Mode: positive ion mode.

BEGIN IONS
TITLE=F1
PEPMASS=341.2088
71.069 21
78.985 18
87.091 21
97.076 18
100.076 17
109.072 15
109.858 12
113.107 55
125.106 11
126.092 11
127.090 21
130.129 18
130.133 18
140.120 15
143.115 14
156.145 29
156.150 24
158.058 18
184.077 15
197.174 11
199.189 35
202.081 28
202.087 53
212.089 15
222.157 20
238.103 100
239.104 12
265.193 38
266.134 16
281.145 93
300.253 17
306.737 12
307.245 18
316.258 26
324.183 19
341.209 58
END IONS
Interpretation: Mass differences fit NH3 to 324.183. No confident formula. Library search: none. Eluted at 11.8 min. CE 15.

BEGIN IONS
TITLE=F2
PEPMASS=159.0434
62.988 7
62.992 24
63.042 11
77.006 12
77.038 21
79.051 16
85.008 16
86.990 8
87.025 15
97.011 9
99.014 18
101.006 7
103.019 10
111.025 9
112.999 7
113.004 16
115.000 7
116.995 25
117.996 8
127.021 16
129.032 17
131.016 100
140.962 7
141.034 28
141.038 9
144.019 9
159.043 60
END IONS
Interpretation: Mass differences fit CH2O to 129.032, C3H6 to 116.995. No confident formula. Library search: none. Eluted at 11.8 min. CE 15.

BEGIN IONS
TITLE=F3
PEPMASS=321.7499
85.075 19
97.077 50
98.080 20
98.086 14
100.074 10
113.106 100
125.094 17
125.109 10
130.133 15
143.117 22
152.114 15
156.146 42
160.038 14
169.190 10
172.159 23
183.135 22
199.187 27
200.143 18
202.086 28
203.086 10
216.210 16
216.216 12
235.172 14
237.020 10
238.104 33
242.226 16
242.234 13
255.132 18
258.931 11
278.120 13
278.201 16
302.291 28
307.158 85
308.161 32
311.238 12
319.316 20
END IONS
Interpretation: No confident formula. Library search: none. The spectrum may be mixed. Eluted at 11.8 min. CE 15.

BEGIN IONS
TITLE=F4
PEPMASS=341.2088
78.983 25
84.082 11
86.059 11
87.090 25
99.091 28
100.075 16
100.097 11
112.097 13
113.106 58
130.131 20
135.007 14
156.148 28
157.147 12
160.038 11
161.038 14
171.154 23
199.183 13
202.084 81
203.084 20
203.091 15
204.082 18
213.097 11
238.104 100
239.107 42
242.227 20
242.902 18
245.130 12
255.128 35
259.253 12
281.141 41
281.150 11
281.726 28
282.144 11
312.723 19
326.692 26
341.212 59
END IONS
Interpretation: No confident formula. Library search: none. Eluted at 11.8 min. CE 15.

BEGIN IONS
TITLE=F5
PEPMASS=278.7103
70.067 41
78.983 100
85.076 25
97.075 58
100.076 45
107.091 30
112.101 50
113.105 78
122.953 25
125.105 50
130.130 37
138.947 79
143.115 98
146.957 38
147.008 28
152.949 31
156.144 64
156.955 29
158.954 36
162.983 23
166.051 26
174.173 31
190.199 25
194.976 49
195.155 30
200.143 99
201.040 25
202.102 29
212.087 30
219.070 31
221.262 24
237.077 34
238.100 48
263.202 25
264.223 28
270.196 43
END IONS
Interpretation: No confident formula. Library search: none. Eluted at 11.8 min. CE 15.

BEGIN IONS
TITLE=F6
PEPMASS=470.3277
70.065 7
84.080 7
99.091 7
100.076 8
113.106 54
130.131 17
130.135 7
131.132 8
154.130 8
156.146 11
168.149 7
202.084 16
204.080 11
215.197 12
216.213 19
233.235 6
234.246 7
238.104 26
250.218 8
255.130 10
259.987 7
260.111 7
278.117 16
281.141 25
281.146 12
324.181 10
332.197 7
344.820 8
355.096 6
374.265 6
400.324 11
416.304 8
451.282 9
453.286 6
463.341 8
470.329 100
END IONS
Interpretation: No confident formula. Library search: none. Eluted at 11.8 min. CE 15.

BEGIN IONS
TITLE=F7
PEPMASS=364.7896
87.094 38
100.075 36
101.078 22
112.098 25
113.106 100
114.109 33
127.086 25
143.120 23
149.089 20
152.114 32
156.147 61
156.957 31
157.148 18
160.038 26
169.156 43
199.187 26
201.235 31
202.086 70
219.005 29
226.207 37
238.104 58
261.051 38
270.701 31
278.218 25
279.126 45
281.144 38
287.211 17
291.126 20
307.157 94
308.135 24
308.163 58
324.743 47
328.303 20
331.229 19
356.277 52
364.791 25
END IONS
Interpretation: No confident formula. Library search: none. The spectrum may be mixed. Eluted at 11.8 min. CE 15.

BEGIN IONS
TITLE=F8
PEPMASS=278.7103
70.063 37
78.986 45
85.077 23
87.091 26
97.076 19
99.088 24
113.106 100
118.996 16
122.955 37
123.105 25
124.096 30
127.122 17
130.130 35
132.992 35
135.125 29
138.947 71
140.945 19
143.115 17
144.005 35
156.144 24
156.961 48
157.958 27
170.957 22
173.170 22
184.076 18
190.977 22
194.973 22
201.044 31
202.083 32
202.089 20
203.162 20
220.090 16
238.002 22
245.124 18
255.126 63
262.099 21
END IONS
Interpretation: No confident formula. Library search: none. Eluted at 11.8 min. CE 15.

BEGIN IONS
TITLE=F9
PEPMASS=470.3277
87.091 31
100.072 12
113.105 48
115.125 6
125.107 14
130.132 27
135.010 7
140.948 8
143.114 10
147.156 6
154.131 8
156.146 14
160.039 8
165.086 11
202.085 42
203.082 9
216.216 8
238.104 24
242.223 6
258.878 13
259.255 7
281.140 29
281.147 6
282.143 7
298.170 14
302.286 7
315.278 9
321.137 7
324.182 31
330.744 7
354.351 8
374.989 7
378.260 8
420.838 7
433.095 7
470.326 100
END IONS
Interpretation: No confident formula. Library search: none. Eluted at 11.8 min. CE 15.

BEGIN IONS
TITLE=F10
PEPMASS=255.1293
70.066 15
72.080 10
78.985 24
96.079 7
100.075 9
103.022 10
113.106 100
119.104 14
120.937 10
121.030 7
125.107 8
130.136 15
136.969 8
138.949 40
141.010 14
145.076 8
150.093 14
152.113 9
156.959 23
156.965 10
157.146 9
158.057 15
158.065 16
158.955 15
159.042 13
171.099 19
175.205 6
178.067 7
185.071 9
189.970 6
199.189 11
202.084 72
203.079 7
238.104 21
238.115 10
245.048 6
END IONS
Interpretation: Mass differences fit NH3 to 238.104. No confident formula. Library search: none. Eluted at 11.8 min. CE 15.

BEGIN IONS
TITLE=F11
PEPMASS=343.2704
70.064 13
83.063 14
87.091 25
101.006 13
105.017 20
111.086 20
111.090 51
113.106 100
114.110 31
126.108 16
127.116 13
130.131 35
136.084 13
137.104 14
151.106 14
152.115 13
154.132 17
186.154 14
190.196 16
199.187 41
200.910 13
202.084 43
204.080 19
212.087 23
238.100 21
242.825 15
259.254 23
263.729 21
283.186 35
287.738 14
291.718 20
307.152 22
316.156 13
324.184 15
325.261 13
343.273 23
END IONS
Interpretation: No confident formula. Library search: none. The spectrum may be mixed. Eluted at 11.9 min. CE 15.

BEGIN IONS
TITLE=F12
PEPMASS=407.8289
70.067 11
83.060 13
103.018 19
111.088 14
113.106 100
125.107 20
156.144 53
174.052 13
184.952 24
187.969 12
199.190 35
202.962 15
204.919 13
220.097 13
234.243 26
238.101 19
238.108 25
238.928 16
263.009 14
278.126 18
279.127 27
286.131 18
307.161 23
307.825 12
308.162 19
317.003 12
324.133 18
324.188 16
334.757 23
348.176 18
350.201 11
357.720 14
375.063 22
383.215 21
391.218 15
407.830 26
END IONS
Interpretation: No confident formula. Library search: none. The spectrum may be mixed. Eluted at 11.9 min. CE 15.

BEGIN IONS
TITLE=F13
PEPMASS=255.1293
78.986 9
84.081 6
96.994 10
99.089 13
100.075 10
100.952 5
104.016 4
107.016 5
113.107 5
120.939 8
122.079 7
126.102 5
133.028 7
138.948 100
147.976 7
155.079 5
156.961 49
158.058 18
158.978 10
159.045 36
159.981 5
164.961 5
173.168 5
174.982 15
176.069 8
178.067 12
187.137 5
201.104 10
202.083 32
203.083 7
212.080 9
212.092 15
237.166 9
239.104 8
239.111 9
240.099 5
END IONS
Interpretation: No confident formula. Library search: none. Eluted at 11.9 min. CE 15.

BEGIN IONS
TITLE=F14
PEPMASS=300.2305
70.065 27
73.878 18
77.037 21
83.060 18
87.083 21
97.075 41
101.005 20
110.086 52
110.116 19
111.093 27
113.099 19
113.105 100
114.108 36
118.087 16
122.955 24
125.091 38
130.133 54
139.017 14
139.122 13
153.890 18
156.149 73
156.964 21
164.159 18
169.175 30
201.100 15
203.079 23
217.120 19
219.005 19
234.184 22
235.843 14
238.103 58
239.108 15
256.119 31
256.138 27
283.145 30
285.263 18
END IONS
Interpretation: No confident formula. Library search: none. The spectrum may be mixed. Eluted at 11.9 min. CE 15.

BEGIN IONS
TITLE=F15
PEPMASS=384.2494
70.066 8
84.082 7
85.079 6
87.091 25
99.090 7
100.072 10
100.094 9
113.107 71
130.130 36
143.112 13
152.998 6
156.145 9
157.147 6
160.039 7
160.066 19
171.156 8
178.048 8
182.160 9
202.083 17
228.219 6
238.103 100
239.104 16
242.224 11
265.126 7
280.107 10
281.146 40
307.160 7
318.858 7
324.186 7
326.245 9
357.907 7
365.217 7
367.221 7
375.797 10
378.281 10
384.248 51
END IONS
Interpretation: No confident formula. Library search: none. Eluted at 11.9 min. CE 15.

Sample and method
Acquired on: Waters SYNAPT G2-S
